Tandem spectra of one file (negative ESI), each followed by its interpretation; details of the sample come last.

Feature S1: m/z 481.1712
strong (>30%): 127.0764 [C7H11O2-] 171.0661 [C8H11O4-] 481.1694 [C23H29O11- (precursor)]
medium (5-30%): 59.0137 [C2H3O2-] 147.0450 [C9H7O2-] 161.0602
weak (<5%): 61.9883 71.0137 85.0293 89.0246 101.0244 113.0243 119.0347 128.0801 133.0657 145.0870 153.0556 161.0464 172.0697 189.0558 219.0659 289.1273 433.1068 434.1147 435.1226 449.1385 463.1127 465.1383 466.1410
ID: [M-H]- of C23H30O11; a weak lead is CC(C)CC(CC(=O)O)(OC1OC(COC(=O)C=Cc2ccccc2)C(O)C(O)C1O)C(=O)O or something close to it. Confidence 0.52. Collision energy 27.5.
Structure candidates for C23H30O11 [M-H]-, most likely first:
- CC(C)CC(CC(=O)O)(OC1OC(COC(=O)C=Cc2ccccc2)C(O)C(O)C1O)C(=O)O, p=0.41
- CC(C)CC(CC(=O)O)(OC1OC(CO)C(OC(=O)C=Cc2ccccc2)C(O)C1O)C(=O)O, p=0.17
- CC(C)CC(CC(=O)O)(OC1OC(CO)C(O)C(OC(=O)C=Cc2ccccc2)C1O)C(=O)O, p=0.14
- something else, p=0.28

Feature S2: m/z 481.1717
strong (>30%): 127.0765 [C7H11O2-] 171.0662 [C8H11O4-]
medium (5-30%): 147.0452 [C9H7O2-] 481.1711 [C23H29O11- (precursor)]
weak (<5%): 59.0138 71.0137 85.0295 89.0245 101.0245 103.0555 113.0243 128.0799 131.0504 145.0874 161.0607 172.0698 189.0558
ID: [M-H]- of C23H30O11; a weak lead is CC(C)CC(CC(=O)O)(OC1OC(COC(=O)C=Cc2ccccc2)C(O)C(O)C1O)C(=O)O or something close to it. Confidence 0.52. Collision energy 27.5.
Structure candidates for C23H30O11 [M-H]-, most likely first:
- CC(C)CC(CC(=O)O)(OC1OC(COC(=O)C=Cc2ccccc2)C(O)C(O)C1O)C(=O)O, p=0.41
- CC(C)CC(CC(=O)O)(OC1OC(CO)C(OC(=O)C=Cc2ccccc2)C(O)C1O)C(=O)O, p=0.17
- CC(C)CC(CC(=O)O)(OC1OC(CO)C(O)C(OC(=O)C=Cc2ccccc2)C1O)C(=O)O, p=0.14
- something else, p=0.28

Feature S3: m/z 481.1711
strong (>30%): 127.0764 [C7H11O2-] 171.0662 [C8H11O4-] 481.1690 [C23H29O11- (precursor)]
medium (5-30%): 147.0450 [C9H7O2-] 161.0607 [C10H9O2-] 434.1134
weak (<5%): 59.0137 61.9882 70.9896 70.9927 71.0138 85.0293 99.0815 101.0242 113.0241 128.0801 131.0503 133.0660 145.0876 148.0495 172.0698 189.0555 419.1315 433.1042 435.1216 437.1845 449.1393
ID: [M-H]- of C23H30O11; a weak lead is CC(C)CC(CC(=O)O)(OC1OC(COC(=O)C=Cc2ccccc2)C(O)C(O)C1O)C(=O)O or something close to it. Confidence 0.52. Collision energy 27.5.
Structure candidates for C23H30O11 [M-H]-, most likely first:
- CC(C)CC(CC(=O)O)(OC1OC(COC(=O)C=Cc2ccccc2)C(O)C(O)C1O)C(=O)O, p=0.41
- CC(C)CC(CC(=O)O)(OC1OC(CO)C(OC(=O)C=Cc2ccccc2)C(O)C1O)C(=O)O, p=0.17
- CC(C)CC(CC(=O)O)(OC1OC(CO)C(O)C(OC(=O)C=Cc2ccccc2)C1O)C(=O)O, p=0.14
- something else, p=0.28

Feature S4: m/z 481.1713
strong (>30%): 127.0765 [C7H11O2-] 171.0662 [C8H11O4-]
medium (5-30%): 147.0452 [C9H7O2-] 481.1711 [C23H29O11- (precursor)]
weak (<5%): 59.0138 71.0138 101.0248 113.0244 128.0798 133.0660 145.0870 161.0607 [C10H9O2-] 172.0698 189.0560 437.1813
ID: [M-H]- of C23H30O11; a weak lead is CC(C)CC(CC(=O)O)(OC1OC(COC(=O)C=Cc2ccccc2)C(O)C(O)C1O)C(=O)O or something close to it. Class: Fatty Acyls. Confidence 0.52. Collision energy 27.5.
Structure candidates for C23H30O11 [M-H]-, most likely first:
- CC(C)CC(CC(=O)O)(OC1OC(COC(=O)C=Cc2ccccc2)C(O)C(O)C1O)C(=O)O, p=0.41
- CC(C)CC(CC(=O)O)(OC1OC(CO)C(OC(=O)C=Cc2ccccc2)C(O)C1O)C(=O)O, p=0.17
- CC(C)CC(CC(=O)O)(OC1OC(CO)C(O)C(OC(=O)C=Cc2ccccc2)C1O)C(=O)O, p=0.14
- something else, p=0.28

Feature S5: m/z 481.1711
strong (>30%): 127.0765 [C7H11O2-] 171.0662 [C8H11O4-]
medium (5-30%): 147.0450 [C9H7O2-] 481.1713 [C23H29O11- (precursor)]
weak (<5%): 59.0138 71.0139 85.0293 101.0249 113.0243 128.0799 145.0873 161.0603 172.0696 189.0557
ID: [M-H]- of C23H30O11; a weak lead is CC(C)CC(CC(=O)O)(OC1OC(COC(=O)C=Cc2ccccc2)C(O)C(O)C1O)C(=O)O or something close to it. Confidence 0.52. Collision energy 27.5.
Structure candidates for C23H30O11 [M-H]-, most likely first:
- CC(C)CC(CC(=O)O)(OC1OC(COC(=O)C=Cc2ccccc2)C(O)C(O)C1O)C(=O)O, p=0.41
- CC(C)CC(CC(=O)O)(OC1OC(CO)C(OC(=O)C=Cc2ccccc2)C(O)C1O)C(=O)O, p=0.17
- CC(C)CC(CC(=O)O)(OC1OC(CO)C(O)C(OC(=O)C=Cc2ccccc2)C1O)C(=O)O, p=0.14
- something else, p=0.28

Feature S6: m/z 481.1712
strong (>30%): 127.0765 [C7H11O2-] 171.0662 [C8H11O4-]
medium (5-30%): 59.0138 [C2H3O2-] 71.0138 [C3H3O2-] 89.0244 [C3H5O3-] 101.0243 [C4H5O3-] 119.0349 [C4H7O4-] 147.0451 [C9H7O2-] 481.1701 [C23H29O11- (precursor)]
weak (<5%): 61.9883 85.0295 113.0244 128.0799 152.9960 153.0559 161.0476 161.0609 172.0699 179.0554
ID: [M-H]- of C23H30O11; a weak lead is CC(C)CC(CC(=O)O)(OC1OC(COC(=O)C=Cc2ccccc2)C(O)C(O)C1O)C(=O)O or something close to it. Confidence 0.52. Collision energy 27.5.
Structure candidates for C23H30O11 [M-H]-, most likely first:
- CC(C)CC(CC(=O)O)(OC1OC(COC(=O)C=Cc2ccccc2)C(O)C(O)C1O)C(=O)O, p=0.41
- CC(C)CC(CC(=O)O)(OC1OC(CO)C(OC(=O)C=Cc2ccccc2)C(O)C1O)C(=O)O, p=0.17
- CC(C)CC(CC(=O)O)(OC1OC(CO)C(O)C(OC(=O)C=Cc2ccccc2)C1O)C(=O)O, p=0.14
- something else, p=0.28

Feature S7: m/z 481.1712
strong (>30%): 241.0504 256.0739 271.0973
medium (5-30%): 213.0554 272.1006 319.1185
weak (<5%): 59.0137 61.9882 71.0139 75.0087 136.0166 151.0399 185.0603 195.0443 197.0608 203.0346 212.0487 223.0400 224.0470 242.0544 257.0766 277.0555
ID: Likely formula C23H30O11 ([M-H]-, ion C23H29O11-). Collision energy 27.5.

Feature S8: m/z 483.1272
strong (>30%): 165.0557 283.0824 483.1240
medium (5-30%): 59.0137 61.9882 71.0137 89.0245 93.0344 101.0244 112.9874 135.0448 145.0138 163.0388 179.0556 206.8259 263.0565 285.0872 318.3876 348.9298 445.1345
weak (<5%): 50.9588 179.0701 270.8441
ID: By mass alone: 101.0244 C4H5O3-, 93.0344 C6H5O-, 89.0245 C3H5O3-, 71.0137 C3H3O2-, 59.0137 C2H3O2-. Possible markers: 93.0344 (phenolate), 89.0245 (lactate). Collision energy 27.5.

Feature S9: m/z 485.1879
strong (>30%): 59.0138 [C2H3O2-] 89.0244 [C3H5O3-] 313.1139
medium (5-30%): 61.9884 71.0138 [C3H3O2-] 101.0244 [C4H5O3-] 113.0245 [C5H5O3-] 119.0350 [C4H7O4-] 127.0764 [C7H11O2-] 151.0613 [C5H11O5-] 179.0561 [C6H11O6-]
weak (<5%): 58.0060 72.9931 73.0294 78.9188 83.0139 85.0294 [C4H5O2-] 87.0089 99.0815 128.0352 129.0555 [C6H9O3-] 131.0347 143.0354 149.0457 161.0453 171.0665 314.1192
ID: Likely formula C19H34O14 ([M-H]-, ion C19H33O14-). Confidence 0.96. Collision energy 27.5.

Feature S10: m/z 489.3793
strong (>30%): 59.0138 [C2H3O2-]
weak (<5%): 355.3239
ID: Best ion formula, uncertain: C27H53O7-. Confidence 0.78. Collision energy 27.5.

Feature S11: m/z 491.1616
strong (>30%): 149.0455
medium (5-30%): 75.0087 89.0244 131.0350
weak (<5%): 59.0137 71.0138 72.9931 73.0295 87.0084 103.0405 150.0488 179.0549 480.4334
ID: Ranked ion formulas (unconfirmed): C30H23N2O5- (85% of fragment height). By mass alone: 89.0244 C3H5O3-, 75.0087 C2H3O3-. Collision energy 27.5.

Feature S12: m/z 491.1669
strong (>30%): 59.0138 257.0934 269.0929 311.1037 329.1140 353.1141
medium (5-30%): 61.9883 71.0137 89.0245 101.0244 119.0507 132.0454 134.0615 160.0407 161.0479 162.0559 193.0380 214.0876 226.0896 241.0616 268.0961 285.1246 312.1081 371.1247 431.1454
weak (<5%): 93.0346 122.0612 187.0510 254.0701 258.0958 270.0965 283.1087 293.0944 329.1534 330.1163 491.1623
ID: Losses from the precursor: C6H10O5 to 329.1140, C6H12O6 to 311.1037. By mass alone: 132.0454 C8H6NO-, 101.0244 C4H5O3-, 89.0245 C3H5O3-, 71.0137 C3H3O2-, 59.0138 C2H3O2-. Collision energy 27.5.

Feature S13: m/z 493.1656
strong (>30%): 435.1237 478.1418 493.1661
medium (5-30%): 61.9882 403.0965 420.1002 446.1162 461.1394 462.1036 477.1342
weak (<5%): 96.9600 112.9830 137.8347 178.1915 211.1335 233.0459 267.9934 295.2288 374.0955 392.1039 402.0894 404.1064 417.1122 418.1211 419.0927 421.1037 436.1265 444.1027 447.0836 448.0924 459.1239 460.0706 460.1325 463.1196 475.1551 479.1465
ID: Best ion formula, uncertain: C31H25O6-. Collision energy 27.5.

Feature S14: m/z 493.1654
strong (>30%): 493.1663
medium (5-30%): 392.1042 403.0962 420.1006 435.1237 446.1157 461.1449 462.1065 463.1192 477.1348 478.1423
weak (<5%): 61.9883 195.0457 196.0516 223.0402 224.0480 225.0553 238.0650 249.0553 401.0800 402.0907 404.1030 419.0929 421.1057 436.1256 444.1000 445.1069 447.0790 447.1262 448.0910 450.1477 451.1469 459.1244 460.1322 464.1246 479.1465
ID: Best ion formula, uncertain: C31H25O6-. Collision energy 27.5.

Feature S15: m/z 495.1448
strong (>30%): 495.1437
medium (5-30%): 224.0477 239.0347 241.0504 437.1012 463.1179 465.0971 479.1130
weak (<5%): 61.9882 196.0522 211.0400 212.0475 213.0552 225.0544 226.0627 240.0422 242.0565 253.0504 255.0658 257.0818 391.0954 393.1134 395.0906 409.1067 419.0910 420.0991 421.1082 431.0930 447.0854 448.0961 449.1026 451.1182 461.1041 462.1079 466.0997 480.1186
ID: Likely formula C30H24O7 ([M-H]-, ion C30H23O7-). Collision energy 27.5.

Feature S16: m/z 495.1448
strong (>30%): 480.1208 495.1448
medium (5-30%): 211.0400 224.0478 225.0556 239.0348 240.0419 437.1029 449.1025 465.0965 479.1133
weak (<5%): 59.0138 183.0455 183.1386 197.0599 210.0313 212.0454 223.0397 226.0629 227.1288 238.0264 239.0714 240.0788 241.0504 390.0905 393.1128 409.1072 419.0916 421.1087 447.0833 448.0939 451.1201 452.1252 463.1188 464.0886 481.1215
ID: Likely formula C30H24O7 ([M-H]-, ion C30H23O7-). Collision energy 27.5.

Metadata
Source given for the study: Bletilla striata
Instrument: Q Exactive
Data set: Reference metabolome of Bletilla striata, several tissues, redundant spectra removed
